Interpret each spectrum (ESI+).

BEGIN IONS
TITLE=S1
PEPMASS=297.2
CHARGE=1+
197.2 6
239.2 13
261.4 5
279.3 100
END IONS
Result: Best ion formula, uncertain: C18H33O3+. This spectrum alone may not be enough to confirm it. RT 85.5 min. Collision energy 35.

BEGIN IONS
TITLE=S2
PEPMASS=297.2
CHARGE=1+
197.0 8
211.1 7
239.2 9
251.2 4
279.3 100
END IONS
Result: Best ion formula, uncertain: C18H33O3+. This spectrum alone may not be enough to confirm it. RT 85.9 min. Collision energy 35.

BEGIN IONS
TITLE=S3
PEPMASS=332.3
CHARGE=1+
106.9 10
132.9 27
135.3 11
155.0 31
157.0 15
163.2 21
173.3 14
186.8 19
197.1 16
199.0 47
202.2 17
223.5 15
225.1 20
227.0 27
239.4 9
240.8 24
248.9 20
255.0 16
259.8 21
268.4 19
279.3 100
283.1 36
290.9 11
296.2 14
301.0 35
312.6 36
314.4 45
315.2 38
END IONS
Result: Best ion formula, uncertain: C18H38NO4+. This spectrum alone may not be enough to confirm it. RT 85.4 min. Collision energy 35.

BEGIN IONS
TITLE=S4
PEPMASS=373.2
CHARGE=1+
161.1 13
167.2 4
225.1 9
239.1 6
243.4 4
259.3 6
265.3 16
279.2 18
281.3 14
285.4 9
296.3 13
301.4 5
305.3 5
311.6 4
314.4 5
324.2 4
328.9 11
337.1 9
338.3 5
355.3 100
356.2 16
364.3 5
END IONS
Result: Best ion formula, uncertain: C23H33O4+. This spectrum alone may not be enough to confirm it. RT 85.1 min. Collision energy 35.

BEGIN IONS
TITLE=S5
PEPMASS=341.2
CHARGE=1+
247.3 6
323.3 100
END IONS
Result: Best ion formula, uncertain: C23H33O2+. This spectrum alone may not be enough to confirm it. RT 85.6 min. Collision energy 35.

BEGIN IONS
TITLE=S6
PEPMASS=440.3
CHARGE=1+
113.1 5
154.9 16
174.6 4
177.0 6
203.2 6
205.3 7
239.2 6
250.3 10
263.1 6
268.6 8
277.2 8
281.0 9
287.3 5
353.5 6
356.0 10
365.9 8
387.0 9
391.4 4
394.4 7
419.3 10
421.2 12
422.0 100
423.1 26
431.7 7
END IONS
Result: Best ion formula, uncertain: C20H42NO7S+. This spectrum alone may not be enough to confirm it. RT 85.4 min. Collision energy 35.

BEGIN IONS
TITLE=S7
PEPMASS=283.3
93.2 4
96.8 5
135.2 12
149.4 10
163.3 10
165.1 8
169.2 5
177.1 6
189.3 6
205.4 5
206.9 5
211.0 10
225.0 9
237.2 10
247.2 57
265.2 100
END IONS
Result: Best ion formula, uncertain: C18H35O2+. This spectrum alone may not be enough to confirm it. RT 85.6 min. Collision energy 35.

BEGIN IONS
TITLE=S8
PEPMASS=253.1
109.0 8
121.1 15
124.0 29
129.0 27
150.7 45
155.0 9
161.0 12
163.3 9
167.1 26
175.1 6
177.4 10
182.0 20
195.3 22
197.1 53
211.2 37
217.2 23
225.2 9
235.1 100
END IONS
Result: Best ion formula, uncertain: C16H13O3+. This spectrum alone may not be enough to confirm it. RT 85.2 min. Collision energy 35.

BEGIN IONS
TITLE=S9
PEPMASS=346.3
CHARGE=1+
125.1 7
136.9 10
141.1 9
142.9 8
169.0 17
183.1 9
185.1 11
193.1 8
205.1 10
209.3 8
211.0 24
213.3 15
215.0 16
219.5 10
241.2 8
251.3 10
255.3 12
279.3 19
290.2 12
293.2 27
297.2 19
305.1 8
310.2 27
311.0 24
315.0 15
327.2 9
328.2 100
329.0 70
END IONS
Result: Best ion formula, uncertain: C18H36NO5+. This spectrum alone may not be enough to confirm it. RT 85.3 min. Collision energy 35.

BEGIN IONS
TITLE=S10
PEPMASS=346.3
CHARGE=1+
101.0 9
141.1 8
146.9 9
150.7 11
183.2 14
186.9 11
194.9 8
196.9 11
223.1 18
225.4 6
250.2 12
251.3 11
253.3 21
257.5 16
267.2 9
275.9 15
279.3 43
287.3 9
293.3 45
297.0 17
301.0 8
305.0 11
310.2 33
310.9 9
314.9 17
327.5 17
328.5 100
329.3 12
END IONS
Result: Best ion formula, uncertain: C18H36NO5+. This spectrum alone may not be enough to confirm it. RT 85.8 min. Collision energy 35.

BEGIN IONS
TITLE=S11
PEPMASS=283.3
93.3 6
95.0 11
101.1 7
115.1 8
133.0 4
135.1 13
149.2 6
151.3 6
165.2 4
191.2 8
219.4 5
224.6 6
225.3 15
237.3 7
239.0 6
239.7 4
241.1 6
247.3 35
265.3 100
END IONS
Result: Best ion formula, uncertain: C18H35O2+. A better scan would help confirm this. Estimated probability 0.70. RT 85.3 min. Collision energy 35.

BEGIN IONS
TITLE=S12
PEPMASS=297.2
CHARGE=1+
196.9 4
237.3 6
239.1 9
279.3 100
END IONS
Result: Best ion formula, uncertain: C18H33O3+. This spectrum alone may not be enough to confirm it. RT 85.5 min. Collision energy 35.

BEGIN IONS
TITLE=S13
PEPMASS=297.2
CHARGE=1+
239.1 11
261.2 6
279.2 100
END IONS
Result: Best ion formula, uncertain: C18H33O3+. A better scan would help confirm this. RT 85.1 min. Collision energy 35.

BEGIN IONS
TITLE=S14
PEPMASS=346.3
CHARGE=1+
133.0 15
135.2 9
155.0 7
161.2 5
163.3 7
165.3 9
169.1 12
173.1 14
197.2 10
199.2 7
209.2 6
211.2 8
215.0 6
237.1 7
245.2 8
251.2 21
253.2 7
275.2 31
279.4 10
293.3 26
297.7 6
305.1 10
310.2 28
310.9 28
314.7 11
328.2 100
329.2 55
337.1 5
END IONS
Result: Best ion formula, uncertain: C18H36NO5+. This spectrum alone may not be enough to confirm it. RT 85.8 min. Collision energy 35.

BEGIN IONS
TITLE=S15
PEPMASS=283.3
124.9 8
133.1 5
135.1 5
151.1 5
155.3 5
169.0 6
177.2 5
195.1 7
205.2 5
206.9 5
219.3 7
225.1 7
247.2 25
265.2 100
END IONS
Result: Best ion formula, uncertain: C18H35O2+. This spectrum alone may not be enough to confirm it. RT 85.3 min. Collision energy 35.

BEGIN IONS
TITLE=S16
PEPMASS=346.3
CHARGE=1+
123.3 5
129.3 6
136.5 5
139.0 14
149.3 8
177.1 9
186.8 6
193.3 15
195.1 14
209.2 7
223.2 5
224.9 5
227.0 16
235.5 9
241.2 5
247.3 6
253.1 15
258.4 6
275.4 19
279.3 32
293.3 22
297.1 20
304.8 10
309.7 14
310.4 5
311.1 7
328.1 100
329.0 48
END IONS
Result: Best ion formula, uncertain: C18H36NO5+. This spectrum alone may not be enough to confirm it. RT 85.4 min. Collision energy 35.

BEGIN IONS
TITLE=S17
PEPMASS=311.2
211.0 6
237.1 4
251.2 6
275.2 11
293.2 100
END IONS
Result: Best ion formula, uncertain: C18H31O4+. This spectrum alone may not be enough to confirm it. RT 85.5 min. Collision energy 35.

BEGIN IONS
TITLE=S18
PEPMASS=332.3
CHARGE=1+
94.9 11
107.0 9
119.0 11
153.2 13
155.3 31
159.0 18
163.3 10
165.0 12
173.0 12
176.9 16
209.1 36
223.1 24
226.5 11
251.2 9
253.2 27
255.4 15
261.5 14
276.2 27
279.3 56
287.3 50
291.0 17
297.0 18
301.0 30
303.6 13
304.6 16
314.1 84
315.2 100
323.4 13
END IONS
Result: Best ion formula, uncertain: C18H38NO4+. This spectrum alone may not be enough to confirm it. RT 85.4 min. Collision energy 35.

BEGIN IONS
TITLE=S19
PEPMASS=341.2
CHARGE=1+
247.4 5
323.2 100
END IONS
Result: Best ion formula, uncertain: C23H33O2+. This spectrum alone may not be enough to confirm it. RT 85.7 min. Collision energy 35.

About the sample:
Acquired on: LTQ-FT (Thermo Fisher Scientific)
Sample metadata: blank or medium control
Dataset: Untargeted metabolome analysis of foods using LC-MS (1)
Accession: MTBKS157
